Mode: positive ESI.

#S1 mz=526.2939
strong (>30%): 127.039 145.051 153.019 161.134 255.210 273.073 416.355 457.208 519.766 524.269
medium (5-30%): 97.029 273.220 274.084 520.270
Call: Best ion formula, uncertain: C29H40N3O6+. A better scan would help confirm this. It comes off at 4.3 min.

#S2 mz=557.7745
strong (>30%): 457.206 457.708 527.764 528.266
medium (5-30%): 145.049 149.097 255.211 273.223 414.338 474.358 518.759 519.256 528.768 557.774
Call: Neutral losses: CH2O to 527.764. Fragments with one fitting formula: 149.097 C10H13O+. It comes off at 4.3 min.

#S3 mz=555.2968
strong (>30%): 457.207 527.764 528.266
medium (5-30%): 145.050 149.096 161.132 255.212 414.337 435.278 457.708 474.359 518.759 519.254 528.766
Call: Fragments with one fitting formula: 161.132 C12H17+. It comes off at 4.3 min.

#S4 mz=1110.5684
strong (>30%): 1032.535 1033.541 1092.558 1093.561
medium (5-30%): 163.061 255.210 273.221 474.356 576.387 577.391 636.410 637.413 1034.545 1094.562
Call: Best ion formula, uncertain: C52H86NO24+. What was isolated is the M+2 isotope of that ion. It comes off at 4.3 min.

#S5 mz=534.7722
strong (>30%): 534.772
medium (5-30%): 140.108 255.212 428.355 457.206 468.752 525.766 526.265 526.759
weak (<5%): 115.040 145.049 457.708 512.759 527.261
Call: Fragments with one fitting formula: 140.108 C8H14NO+. It comes off at 4.3 min.

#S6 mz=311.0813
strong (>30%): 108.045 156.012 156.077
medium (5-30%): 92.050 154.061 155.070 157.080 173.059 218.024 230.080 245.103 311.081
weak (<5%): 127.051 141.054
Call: [M+H]+ of C12H14N4O4S, probably Sulfadimethoxine, COc1cc(NS(=O)(=O)c2ccc(N)cc2)nc(OC)n1. Class: Benzene and substituted derivatives. (p = 0.79). It comes off at 4.3 min.
Peaks: 311.081 precursor; 245.103 C12H13N4O2+ loss of H2O2S; 218.024 C6H8N3O4S+ (*S(=O)(=O)Nc1cc(OC)nc(OC)n1); 156.077 C6H10N3O2+ (*Nc1cc(OC)nc(OC)n1); 156.012 C6H6NO2S+ (*S(=O)(=O)c1ccc(N)cc1); 154.061 C6H8N3O2+ (*Nc1cc(OC)nc(OC)n1); 141.054 C7H9O3+; 127.051 C5H7N2O2+; 108.045 C6H6NO+; 92.050 C6H6N+ (*c1ccc(N)cc1)
Structure candidates for C12H14N4O4S [M+H]+, most likely first: Sulfadimethoxine, COc1cc(NS(=O)(=O)c2ccc(N)cc2)nc(OC)n1, p=79%; sulphamoprine, COc1cc(OC)nc(NS(=O)(=O)c2ccc(N)cc2)n1, p=9%; Sulfadoxine, COc1ncnc(NS(=O)(=O)c2ccc(N)cc2)c1OC, p=5%; none of these, p=7%

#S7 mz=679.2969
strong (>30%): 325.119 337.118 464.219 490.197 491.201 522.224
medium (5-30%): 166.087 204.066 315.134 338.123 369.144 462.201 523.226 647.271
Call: [M+H]+ of C35H42N4O10; best candidate, uncertain: Hv-NCC-1, COC(=O)C1C(=O)c2c([nH]c(Cc3[nH]c(C=O)c(C)c3CCO)c2C)C1c1[nH]c(CC2NC(=O)C(C(O)CO)=C2C)c(C)c1CCC(=O)O. Class: Tetrapyrroles and derivatives. (p = 0.69). It comes off at 4.3 min.
Peaks: 647.271 C34H39N4O9+ loss of CH4O; 522.224 C28H32N3O7+; 490.197 C27H28N3O6+; 464.219 C26H30N3O5+; 462.201 C23H30N2O8+•; 369.144 C20H21N2O5+; 337.118 C19H17N2O4+; 325.119 C18H17N2O4+; 315.134 C17H19N2O4+; 204.066 C11H10NO3+; 166.087 C9H12NO2+
Structure candidates for C35H42N4O10 [M+H]+, most likely first: Hv-NCC-1, COC(=O)C1C(=O)c2c([nH]c(Cc3[nH]c(C=O)c(C)c3CCO)c2C)C1c1[nH]c(CC2NC(=O)C(C(O)CO)=C2C)c(C)c1CCC(=O)O, p=69%; none of these, p=31%

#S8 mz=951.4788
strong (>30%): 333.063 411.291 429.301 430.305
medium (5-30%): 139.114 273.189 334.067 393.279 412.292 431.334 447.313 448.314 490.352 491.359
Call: Best ion formula, uncertain: C45H75O21+. Class: Steroids and steroid derivatives. (p = 0.88). It comes off at 4.4 min.
Peaks: 491.359 C26H51O8+; 448.314 C34H40+•; 447.313 C27H43O5+; 431.334 C31H43O+; 429.301 C27H41O4+; 411.291 C27H39O3+; 393.279 C27H37O2+; 333.063 C16H13O8+
Structure candidates for C45H74O21 [M+H]+, most likely first: CC(CCC1(O)OC2CC3C4CCC5CC(OC6OC(CO)C(OC7OC(CO)C(O)C(O)C7O)C(O)C6O)C(O)CC5(C)C4CC(=O)C3(C)C2C1C)COC1OC(CO)C(O)C(O)C1O, p=15%; none of these, p=85%

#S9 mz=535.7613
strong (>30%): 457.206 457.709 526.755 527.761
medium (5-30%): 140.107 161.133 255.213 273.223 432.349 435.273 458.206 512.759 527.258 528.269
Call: Fragments with one fitting formula: 161.133 C12H17+. It comes off at 4.4 min.

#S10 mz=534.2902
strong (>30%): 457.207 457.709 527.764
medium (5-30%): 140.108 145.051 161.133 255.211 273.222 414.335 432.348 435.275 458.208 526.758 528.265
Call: Fragments with one fitting formula: 161.133 C12H17+, 145.051 C7H5N4+, 140.108 C8H14NO+. It comes off at 4.4 min.

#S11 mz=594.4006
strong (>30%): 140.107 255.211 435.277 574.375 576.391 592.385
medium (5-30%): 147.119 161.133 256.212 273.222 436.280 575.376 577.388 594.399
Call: C33H56NO8+; most likely C33H55NO8 as [M+H]+. No structure assigned. Class: Steroids and steroid derivatives. (p = 0.88). It comes off at 4.4 min.
Peaks: 594.399 precursor; 576.391 C33H54NO7+ loss of H2O; 435.277 C25H39O6+; 273.222 C19H29O+; 255.211 C19H27+; 161.133 C12H17+; 140.107 C8H14NO+
Structure candidates for C33H55NO8 [M+H]+, most likely first: CC1CNC2(OC3CC4C5CCC6CC(OC7OC(CO)C(O)C(O)C7O)CCC6(C)C5CCC4(C)C3C2C)C(O)C1 (in silico), p=18%; none of these, p=82%

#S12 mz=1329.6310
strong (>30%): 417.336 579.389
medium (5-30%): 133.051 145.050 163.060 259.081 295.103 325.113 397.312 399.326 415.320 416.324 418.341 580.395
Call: Best ion formula, uncertain: C61H101O31+. (p = 0.53). It comes off at 4.4 min.
Peaks: 417.336 C27H45O3+; 415.320 C27H43O3+; 399.326 C27H43O2+; 397.312 C27H41O2+; 325.113 C12H21O10+; 295.103 C11H19O9+; 259.081 C11H15O7+; 163.060 C6H11O5+; 145.050 C6H9O4+; 133.051 C5H9O4+

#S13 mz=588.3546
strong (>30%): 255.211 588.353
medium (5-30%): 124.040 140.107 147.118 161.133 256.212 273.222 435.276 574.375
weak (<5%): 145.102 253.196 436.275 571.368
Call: Fragments with one fitting formula: 161.133 C12H17+, 147.118 C11H15+, 145.102 C11H13+, 124.040 C6H6NO2+. It comes off at 4.4 min.

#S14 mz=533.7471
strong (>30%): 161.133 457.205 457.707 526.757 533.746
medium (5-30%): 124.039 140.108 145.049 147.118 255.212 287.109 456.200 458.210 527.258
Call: Fragments with one fitting formula: 161.133 C12H17+, 140.108 C8H14NO+. It comes off at 4.5 min.

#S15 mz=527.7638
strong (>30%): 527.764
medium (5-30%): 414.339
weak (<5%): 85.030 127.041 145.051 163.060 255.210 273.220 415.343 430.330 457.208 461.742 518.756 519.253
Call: Fragments with one fitting formula: 145.051 C7H5N4+. It comes off at 4.5 min.

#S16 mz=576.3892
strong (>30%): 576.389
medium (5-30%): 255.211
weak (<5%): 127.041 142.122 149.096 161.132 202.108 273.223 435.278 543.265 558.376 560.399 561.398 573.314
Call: C33H54NO7+; most likely C33H53NO7 as [M+H]+. No structure assigned. Class: Steroids and steroid derivatives. A better scan would help confirm this. (p = 0.78). It comes off at 4.5 min.
Peaks: 576.389 precursor; 435.278 C25H39O6+; 273.223 C19H29O+; 255.211 C19H27+; 202.108 C9H16NO4+; 149.096 C10H13O+; 142.122 C8H16NO+
Structure candidates for C33H53NO7 [M+H]+, most likely first: 3beta-{O-glucopyranosyloxy}-22alphaN-spirosol-5-ene, CC1CCC2(NC1)OC1CC3C4CC=C5CC(OC6OC(CO)C(O)C(O)C6O)CCC5(C)C4CCC3(C)C1C2C, p=19%; none of these, p=81%

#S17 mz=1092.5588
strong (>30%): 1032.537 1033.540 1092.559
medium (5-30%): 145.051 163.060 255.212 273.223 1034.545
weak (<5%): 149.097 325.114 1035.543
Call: Best ion formula, uncertain: C52H86NO23+. (p = 0.53). It comes off at 4.5 min.
Peaks: 1092.559 precursor; 1032.537 C50H82NO21+ loss of C2H4O2; 325.114 C12H21O10+; 273.223 C19H29O+; 255.212 C19H27+; 163.060 C6H11O5+; 149.097 C10H13O+; 145.051 C6H9O4+
Structure candidates for C52H85NO23 [M+H]+, most likely first: CC(=O)OC1CC(C)CNC12OC1CC3C4CCC5CC(OC6OC(CO)C(OC7OC(CO)C(O)C(OC8OCC(O)C(O)C8O)C7OC7OC(CO)C(O)C(O)C7O)C(O)C6O)CCC5(C)C4CCC3(C)C1C2C, p=40%; none of these, p=60%

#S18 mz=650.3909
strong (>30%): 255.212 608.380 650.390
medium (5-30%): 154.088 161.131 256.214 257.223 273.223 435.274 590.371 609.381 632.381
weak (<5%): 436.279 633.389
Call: Best ion formula, uncertain: C35H56NO10+. (p = 0.74). It comes off at 4.5 min.
Peaks: 650.390 precursor; 633.389 C35H55NO9+•; 632.381 C35H54NO9+ loss of H2O; 608.380 C33H54NO9+ loss of C2H2O; 590.371 C33H52NO8+ loss of C2H4O2; 435.274 C25H39O6+; 273.223 C19H29O+; 255.212 C19H27+; 154.088 C8H12NO2+

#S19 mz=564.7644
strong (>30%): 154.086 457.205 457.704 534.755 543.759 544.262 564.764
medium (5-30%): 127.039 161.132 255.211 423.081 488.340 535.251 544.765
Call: Neutral losses: CH2O to 534.755. It comes off at 4.5 min.

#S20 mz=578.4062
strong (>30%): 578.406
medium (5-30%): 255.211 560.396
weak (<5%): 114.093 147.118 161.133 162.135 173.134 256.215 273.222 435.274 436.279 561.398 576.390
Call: Likely CC1CCC2(NC1)OC1CC3C4CCC5CC(OC6OC(CO)C(O)C(O)C6O)CCC5(C)C4CCC3(C)C1C2C or a close isomer (C33H55NO7, [M+H]+). Class: Steroids and steroid derivatives. (p = 0.71). It comes off at 4.5 min.
Peaks: 578.406 precursor; 560.396 C33H54NO6+ loss of H2O; 435.274 C25H39O6+; 273.222 C19H29O+; 255.211 C19H27+; 161.133 C12H17+; 147.118 C11H15+; 114.093 C6H12NO+
Structure candidates for C33H55NO7 [M+H]+, most likely first: CC1CCC2(NC1)OC1CC3C4CCC5CC(OC6OC(CO)C(O)C(O)C6O)CCC5(C)C4CCC3(C)C1C2C, p=71%; none of these, p=29%

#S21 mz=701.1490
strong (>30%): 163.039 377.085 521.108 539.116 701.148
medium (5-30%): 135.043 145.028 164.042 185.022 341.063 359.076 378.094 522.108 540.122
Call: [M+Na]+ of C34H30O15; best candidate, uncertain: 3,4,5-tricaffeoylquinic acid, O=C(C=Cc1ccc(O)c(O)c1)OC1CC(O)(C(=O)O)CC(OC(=O)C=Cc2ccc(O)c(O)c2)C1OC(=O)C=Cc1ccc(O)c(O)c1. Class: Organooxygen compounds. (p = 0.52). It comes off at 4.6 min.
Peaks: 701.148 precursor; 539.116 C25H24NaO12+; 377.085 C16H18NaO9+; 341.063 C16H14NaO7+; 185.022 C9H6NaO3+; 163.039 C9H7O3+; 145.028 C9H5O2+
Structure candidates for C34H30O15 [M+Na]+, most likely first: 3,4,5-tricaffeoylquinic acid, O=C(C=Cc1ccc(O)c(O)c1)OC1CC(O)(C(=O)O)CC(OC(=O)C=Cc2ccc(O)c(O)c2)C1OC(=O)C=Cc1ccc(O)c(O)c1, p=52%; 1,3,5-Tricaffeoylquinic acid, O=C(C=Cc1ccc(O)c(O)c1)OC1CC(OC(=O)C=Cc2ccc(O)c(O)c2)(C(=O)O)CC(OC(=O)C=Cc2ccc(O)c(O)c2)C1O, p=11%; O=C(C=Cc1ccc(O)c(O)c1)OC1CC(OC(=O)C=Cc2ccc(O)c(O)c2)(C(=O)O)CC(O)C1OC(=O)C=Cc1ccc(O)c(O)c1, p=5%; O=C(C=Cc1ccc(O)c(O)c1)OC1CCC(O)(C(=O)O)C(OC(=O)C=Cc2ccc(O)c(O)c2)C1OC(=O)C=Cc1ccc(O)c(O)c1, p=5%; none of these, p=27%

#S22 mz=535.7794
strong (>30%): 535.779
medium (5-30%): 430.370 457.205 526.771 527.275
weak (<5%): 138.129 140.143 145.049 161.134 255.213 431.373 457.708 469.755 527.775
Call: Fragments with one fitting formula: 138.129 C9H16N+. It comes off at 4.7 min.

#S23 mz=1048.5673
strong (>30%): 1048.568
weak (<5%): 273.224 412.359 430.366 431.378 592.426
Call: C51H86NO21+; most likely C51H85NO21 as [M+H]+. No structure assigned. Class: Steroids and steroid derivatives. A better scan would help confirm this. (p = 0.77). It comes off at 4.7 min.
Peaks: 1048.568 precursor; 431.378 C28H49NO2+•; 412.359 C28H46NO+

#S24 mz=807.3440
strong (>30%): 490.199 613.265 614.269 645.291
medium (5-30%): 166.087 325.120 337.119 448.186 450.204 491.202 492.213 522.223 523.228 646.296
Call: [M+H]+ of C41H50N4O13; a weak lead is C=CC1=C(C)C(Cc2[nH]c(C3c4[nH]c(Cc5[nH]c(C=O)c(C)c5CCOC5OC(CO)C(O)C(O)C5O)c(C)c4C(=O)C3C(=O)OC)c(CCC(=O)O)c2C)NC1=O or something close to it. Class: Tetrapyrroles and derivatives. (p = 0.50). It comes off at 4.7 min.
Peaks: 492.213 C27H30N3O6+; 490.199 C27H28N3O6+; 450.204 C25H28N3O5+; 337.119 C19H17N2O4+; 325.120 C18H17N2O4+; 166.087 C9H12NO2+
Structure candidates for C41H50N4O13 [M+H]+, most likely first: C=CC1=C(C)C(Cc2[nH]c(C3c4[nH]c(Cc5[nH]c(C=O)c(C)c5CCOC5OC(CO)C(O)C(O)C5O)c(C)c4C(=O)C3C(=O)OC)c(CCC(=O)O)c2C)NC1=O, p=50%; none of these, p=50%

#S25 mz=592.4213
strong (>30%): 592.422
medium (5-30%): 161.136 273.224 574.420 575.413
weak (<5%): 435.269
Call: Best ion formula, uncertain: C34H58NO7+. It comes off at 4.8 min.

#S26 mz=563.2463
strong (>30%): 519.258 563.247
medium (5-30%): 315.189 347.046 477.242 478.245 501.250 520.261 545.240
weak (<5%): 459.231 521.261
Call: C27H40NaO11+; most likely C27H40O11 as [M+Na]+. No structure assigned. A better scan would help confirm this. (p = 0.72). It comes off at 4.9 min.
Peaks: 563.247 precursor; 545.240 C27H38NaO10+ loss of H2O; 519.258 C26H40NaO9+ loss of CO2; 501.250 C26H38NaO8+ loss of CH2O3

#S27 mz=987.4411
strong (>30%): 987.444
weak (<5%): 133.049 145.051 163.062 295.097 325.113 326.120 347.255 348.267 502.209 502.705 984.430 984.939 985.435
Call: The ion is C45H72NaO22+. Another ion of the same compound would help confirm this. It comes off at 5.0 min.

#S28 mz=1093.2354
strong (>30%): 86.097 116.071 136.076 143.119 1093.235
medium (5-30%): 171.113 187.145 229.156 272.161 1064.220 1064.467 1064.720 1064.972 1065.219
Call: Fragments with one fitting formula: 171.113 C8H15N2O2+, 143.119 C7H15N2O+, 116.071 C5H10NO2+, 86.097 C5H12N+. Often a marker: 86.097 (leucine or isoleucine immonium); isomers are possible. It comes off at 5.3 min.

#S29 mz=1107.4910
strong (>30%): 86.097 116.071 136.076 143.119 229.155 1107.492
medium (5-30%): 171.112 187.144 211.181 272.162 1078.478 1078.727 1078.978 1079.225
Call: Fragments with one fitting formula: 143.119 C7H15N2O+, 136.076 C8H10NO+, 116.071 C5H10NO2+, 86.097 C5H12N+. Often a marker: 136.076 (tyrosine immonium), 86.097 (leucine or isoleucine immonium); isomers are possible. It comes off at 5.3 min.

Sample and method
Source given for the study: food metagenome
Acquired on: maXis
Method: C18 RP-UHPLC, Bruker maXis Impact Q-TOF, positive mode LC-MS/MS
Material: food and beverage
Extract: ethanol
Dataset: Global Foodomics dataset 3500
